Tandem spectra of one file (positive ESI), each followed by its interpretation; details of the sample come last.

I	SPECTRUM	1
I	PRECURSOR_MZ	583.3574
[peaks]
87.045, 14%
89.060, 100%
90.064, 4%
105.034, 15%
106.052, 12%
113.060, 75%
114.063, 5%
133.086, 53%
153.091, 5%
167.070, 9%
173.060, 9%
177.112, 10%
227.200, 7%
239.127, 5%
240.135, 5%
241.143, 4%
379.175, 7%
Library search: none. No formula scored well. Fragments with one fitting formula: 113.060 C6H9O2+, 89.060 C4H9O2+, 87.045 C4H7O2+. Often a marker: 89.060 (polyethylene glycol unit); isomers are possible. Retention time: 11.8 min.

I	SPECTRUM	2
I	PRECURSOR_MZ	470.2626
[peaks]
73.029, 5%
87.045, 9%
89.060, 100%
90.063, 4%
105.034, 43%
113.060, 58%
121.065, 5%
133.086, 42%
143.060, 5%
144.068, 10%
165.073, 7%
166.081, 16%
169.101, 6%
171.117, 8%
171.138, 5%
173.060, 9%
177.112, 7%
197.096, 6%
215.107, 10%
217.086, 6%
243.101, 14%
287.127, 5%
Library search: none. No formula scored well. Fragments with one fitting formula: 113.060 C6H9O2+, 89.060 C4H9O2+, 87.045 C4H7O2+, 73.029 C3H5O2+. Often a marker: 89.060 (polyethylene glycol unit); isomers are possible. Retention time: 11.8 min.

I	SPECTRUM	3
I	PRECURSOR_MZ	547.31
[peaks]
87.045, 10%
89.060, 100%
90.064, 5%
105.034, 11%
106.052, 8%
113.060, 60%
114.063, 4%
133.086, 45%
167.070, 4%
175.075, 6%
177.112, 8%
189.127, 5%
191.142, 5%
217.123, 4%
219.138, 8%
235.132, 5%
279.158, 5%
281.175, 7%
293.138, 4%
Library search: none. No formula scored well. Fragments with one fitting formula: 113.060 C6H9O2+, 89.060 C4H9O2+, 87.045 C4H7O2+. Often a marker: 89.060 (polyethylene glycol unit); isomers are possible. Retention time: 11.8 min.

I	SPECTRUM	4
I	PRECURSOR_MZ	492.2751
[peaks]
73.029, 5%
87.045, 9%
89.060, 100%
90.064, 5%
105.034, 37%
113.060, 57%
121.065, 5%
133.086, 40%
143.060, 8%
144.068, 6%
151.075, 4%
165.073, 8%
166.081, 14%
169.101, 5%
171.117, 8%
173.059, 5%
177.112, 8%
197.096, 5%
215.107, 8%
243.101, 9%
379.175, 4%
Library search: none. No formula scored well. Fragments with one fitting formula: 121.065 C8H9O+, 113.060 C6H9O2+, 89.060 C4H9O2+, 87.045 C4H7O2+, 73.029 C3H5O2+. Often a marker: 89.060 (polyethylene glycol unit); isomers are possible. Retention time: 11.8 min.

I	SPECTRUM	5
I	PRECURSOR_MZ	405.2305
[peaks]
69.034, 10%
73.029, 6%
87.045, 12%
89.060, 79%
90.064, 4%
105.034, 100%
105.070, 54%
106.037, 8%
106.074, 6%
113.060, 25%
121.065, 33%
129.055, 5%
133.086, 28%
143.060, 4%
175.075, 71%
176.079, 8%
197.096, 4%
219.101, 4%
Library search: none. No formula scored well. Fragments with one fitting formula: 121.065 C8H9O+, 113.060 C6H9O2+, 105.070 C8H9+, 89.060 C4H9O2+, 87.045 C4H7O2+, 73.029 C3H5O2+, 69.034 C4H5O+. Often a marker: 89.060 (polyethylene glycol unit); isomers are possible. Retention time: 11.8 min.

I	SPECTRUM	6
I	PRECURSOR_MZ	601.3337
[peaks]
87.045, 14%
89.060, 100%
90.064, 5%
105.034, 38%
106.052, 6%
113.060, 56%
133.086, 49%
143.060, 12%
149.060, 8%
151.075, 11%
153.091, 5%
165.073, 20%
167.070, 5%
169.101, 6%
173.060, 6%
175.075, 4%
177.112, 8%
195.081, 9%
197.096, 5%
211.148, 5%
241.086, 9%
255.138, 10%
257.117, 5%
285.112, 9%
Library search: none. No formula scored well. Fragments with one fitting formula: 113.060 C6H9O2+, 89.060 C4H9O2+, 87.045 C4H7O2+. Often a marker: 89.060 (polyethylene glycol unit); isomers are possible. Retention time: 11.8 min.

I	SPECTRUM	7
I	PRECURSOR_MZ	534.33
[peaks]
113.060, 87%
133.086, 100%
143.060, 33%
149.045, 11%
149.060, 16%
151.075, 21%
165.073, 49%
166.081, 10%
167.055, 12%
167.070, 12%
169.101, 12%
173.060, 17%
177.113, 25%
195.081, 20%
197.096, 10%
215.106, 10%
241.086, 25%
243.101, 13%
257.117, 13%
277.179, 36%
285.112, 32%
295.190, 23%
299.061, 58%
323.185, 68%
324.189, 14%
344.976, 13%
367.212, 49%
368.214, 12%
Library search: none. No formula scored well. Fragments with one fitting formula: 149.045 C5H9O5+, 113.060 C6H9O2+. Retention time: 11.8 min.

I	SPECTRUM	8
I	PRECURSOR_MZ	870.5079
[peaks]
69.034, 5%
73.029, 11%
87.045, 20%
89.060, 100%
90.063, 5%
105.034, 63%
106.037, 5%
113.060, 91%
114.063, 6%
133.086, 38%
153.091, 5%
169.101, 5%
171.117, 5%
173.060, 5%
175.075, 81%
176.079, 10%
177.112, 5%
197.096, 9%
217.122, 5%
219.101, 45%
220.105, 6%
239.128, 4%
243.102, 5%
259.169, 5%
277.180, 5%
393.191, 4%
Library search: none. No formula scored well. Fragments with one fitting formula: 113.060 C6H9O2+, 89.060 C4H9O2+, 87.045 C4H7O2+, 73.029 C3H5O2+. Often a marker: 89.060 (polyethylene glycol unit); isomers are possible. Retention time: 11.9 min.

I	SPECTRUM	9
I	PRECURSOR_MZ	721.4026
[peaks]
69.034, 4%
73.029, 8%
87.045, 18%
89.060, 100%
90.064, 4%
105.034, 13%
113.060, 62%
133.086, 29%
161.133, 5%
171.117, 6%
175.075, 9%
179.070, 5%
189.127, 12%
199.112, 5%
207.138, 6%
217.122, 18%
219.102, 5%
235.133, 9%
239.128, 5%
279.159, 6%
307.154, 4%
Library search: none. No formula scored well. Fragments with one fitting formula: 113.060 C6H9O2+, 89.060 C4H9O2+, 87.045 C4H7O2+, 73.029 C3H5O2+. Often a marker: 89.060 (polyethylene glycol unit); isomers are possible. Retention time: 11.9 min.

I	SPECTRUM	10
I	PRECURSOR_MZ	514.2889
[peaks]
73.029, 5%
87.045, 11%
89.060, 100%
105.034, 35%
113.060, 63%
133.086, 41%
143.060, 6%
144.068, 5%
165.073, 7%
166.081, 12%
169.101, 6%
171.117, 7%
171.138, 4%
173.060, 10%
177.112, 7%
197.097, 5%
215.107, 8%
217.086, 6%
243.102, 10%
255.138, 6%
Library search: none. No formula scored well. Fragments with one fitting formula: 113.060 C6H9O2+, 89.060 C4H9O2+, 87.045 C4H7O2+, 73.029 C3H5O2+. Often a marker: 89.060 (polyethylene glycol unit); isomers are possible. Retention time: 11.9 min.

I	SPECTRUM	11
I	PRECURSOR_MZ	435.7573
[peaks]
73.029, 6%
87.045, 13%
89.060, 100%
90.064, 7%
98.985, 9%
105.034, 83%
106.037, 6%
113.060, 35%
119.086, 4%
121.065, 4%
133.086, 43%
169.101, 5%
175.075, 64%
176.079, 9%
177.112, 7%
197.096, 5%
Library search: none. No formula scored well. Fragments with one fitting formula: 113.060 C6H9O2+, 89.060 C4H9O2+, 87.045 C4H7O2+, 73.029 C3H5O2+. Often a marker: 89.060 (polyethylene glycol unit); isomers are possible. Retention time: 11.9 min.

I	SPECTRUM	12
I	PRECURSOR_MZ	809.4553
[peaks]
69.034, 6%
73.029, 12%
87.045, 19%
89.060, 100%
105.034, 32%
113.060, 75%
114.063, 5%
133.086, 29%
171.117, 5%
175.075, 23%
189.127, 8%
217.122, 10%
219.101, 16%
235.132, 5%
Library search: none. No formula scored well. Fragments with one fitting formula: 113.060 C6H9O2+, 89.060 C4H9O2+, 87.045 C4H7O2+, 73.029 C3H5O2+, 69.034 C4H5O+. Often a marker: 89.060 (polyethylene glycol unit); isomers are possible. Retention time: 11.9 min.

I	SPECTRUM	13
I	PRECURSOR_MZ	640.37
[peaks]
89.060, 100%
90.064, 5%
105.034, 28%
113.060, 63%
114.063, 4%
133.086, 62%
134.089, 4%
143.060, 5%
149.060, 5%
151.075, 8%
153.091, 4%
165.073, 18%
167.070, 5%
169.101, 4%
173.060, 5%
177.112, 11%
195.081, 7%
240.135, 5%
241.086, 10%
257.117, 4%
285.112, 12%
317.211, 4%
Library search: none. No formula scored well. Fragments with one fitting formula: 113.060 C6H9O2+, 89.060 C4H9O2+. Often a marker: 89.060 (polyethylene glycol unit); isomers are possible. Retention time: 11.9 min.

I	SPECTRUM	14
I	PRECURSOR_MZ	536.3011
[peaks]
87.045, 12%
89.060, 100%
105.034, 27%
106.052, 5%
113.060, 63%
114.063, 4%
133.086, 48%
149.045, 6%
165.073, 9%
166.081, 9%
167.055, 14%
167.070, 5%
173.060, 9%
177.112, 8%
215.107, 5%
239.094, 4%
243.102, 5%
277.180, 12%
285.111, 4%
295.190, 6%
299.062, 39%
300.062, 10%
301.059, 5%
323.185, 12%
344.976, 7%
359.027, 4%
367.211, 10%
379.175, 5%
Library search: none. No formula scored well. Fragments with one fitting formula: 113.060 C6H9O2+, 89.060 C4H9O2+, 87.045 C4H7O2+. Often a marker: 89.060 (polyethylene glycol unit); isomers are possible. Retention time: 11.9 min.

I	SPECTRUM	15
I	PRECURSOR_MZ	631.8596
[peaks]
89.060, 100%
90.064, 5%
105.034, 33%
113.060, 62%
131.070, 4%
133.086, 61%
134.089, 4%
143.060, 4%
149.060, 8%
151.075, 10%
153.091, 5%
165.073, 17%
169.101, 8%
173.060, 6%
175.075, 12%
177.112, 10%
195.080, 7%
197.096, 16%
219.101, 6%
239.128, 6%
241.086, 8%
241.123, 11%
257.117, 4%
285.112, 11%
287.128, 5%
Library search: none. No formula scored well. Fragments with one fitting formula: 113.060 C6H9O2+, 89.060 C4H9O2+. Often a marker: 89.060 (polyethylene glycol unit); isomers are possible. Retention time: 11.9 min.

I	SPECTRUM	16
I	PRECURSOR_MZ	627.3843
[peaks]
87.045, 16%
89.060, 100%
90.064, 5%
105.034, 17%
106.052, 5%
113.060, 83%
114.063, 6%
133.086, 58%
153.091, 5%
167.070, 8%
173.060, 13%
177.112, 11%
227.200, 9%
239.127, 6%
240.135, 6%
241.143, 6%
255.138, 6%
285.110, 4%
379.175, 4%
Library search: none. No formula scored well. Fragments with one fitting formula: 113.060 C6H9O2+, 89.060 C4H9O2+, 87.045 C4H7O2+. Often a marker: 89.060 (polyethylene glycol unit); isomers are possible. Retention time: 11.9 min.

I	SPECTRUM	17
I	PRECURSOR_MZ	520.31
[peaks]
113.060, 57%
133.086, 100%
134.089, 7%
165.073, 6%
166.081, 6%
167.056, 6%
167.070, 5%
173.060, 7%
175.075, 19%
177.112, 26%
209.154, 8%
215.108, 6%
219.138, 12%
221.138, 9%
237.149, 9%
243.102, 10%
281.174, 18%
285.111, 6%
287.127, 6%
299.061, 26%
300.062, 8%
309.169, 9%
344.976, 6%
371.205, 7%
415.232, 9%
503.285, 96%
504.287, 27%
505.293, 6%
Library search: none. No formula scored well. Fragments with one fitting formula: 113.060 C6H9O2+. Retention time: 11.9 min.

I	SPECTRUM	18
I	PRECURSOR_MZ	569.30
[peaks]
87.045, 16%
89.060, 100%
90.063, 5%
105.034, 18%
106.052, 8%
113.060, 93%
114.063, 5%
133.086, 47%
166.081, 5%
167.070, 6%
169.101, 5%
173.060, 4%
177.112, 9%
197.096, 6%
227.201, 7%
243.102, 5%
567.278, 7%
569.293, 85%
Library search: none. No formula scored well. Fragments with one fitting formula: 113.060 C6H9O2+, 89.060 C4H9O2+, 87.045 C4H7O2+. Often a marker: 89.060 (polyethylene glycol unit); isomers are possible. Retention time: 11.9 min.

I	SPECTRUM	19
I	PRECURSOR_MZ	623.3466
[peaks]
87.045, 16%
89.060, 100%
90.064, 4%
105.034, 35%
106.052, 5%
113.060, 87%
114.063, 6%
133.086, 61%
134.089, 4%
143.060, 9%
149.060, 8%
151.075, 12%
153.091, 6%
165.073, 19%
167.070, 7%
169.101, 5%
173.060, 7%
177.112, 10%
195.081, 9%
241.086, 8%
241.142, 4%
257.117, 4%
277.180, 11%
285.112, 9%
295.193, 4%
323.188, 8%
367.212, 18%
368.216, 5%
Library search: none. No formula scored well. Fragments with one fitting formula: 113.060 C6H9O2+, 89.060 C4H9O2+, 87.045 C4H7O2+. Often a marker: 89.060 (polyethylene glycol unit); isomers are possible. Retention time: 11.9 min.

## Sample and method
Organism: Theonella swinhoei
Acquired on: Q Exactive
Preparation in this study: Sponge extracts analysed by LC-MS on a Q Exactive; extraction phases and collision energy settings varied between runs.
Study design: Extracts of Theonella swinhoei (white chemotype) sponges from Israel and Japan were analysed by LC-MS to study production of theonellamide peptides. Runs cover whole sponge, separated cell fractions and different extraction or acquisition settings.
Dataset: Theonella swinhoei (white chemotype)
Repository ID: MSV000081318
